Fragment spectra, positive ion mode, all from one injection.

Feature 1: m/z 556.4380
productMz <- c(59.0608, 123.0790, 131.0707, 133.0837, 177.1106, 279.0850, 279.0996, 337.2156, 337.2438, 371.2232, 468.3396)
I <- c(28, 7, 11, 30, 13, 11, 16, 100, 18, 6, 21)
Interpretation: Fragments with one fitting formula: 131.0707 C6H11O3+, 59.0608 C2H7N2+. tR 5.1 min.

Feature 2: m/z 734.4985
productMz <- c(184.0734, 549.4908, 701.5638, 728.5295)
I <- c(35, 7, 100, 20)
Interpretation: The ion is C38H73NO10P+. Some main peaks are unassigned, so the spectrum may be mixed. tR 5.2 min.

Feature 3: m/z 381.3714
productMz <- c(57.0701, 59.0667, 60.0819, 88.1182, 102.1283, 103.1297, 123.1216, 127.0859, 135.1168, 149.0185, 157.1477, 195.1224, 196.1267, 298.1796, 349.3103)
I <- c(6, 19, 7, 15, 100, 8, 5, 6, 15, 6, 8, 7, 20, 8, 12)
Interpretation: Fragments with one fitting formula: 135.1168 C10H15+, 102.1283 C6H16N+, 57.0701 C4H9+. tR 5.2 min.

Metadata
Organism or sample type: Mus musculus
Time: 1 year old
Material: retinal tissue
Genotype: wild type
Project: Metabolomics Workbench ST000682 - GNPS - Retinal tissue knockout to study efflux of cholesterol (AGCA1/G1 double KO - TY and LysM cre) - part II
Keywords: Metabolomics Workbench, ST000682, MS analysis
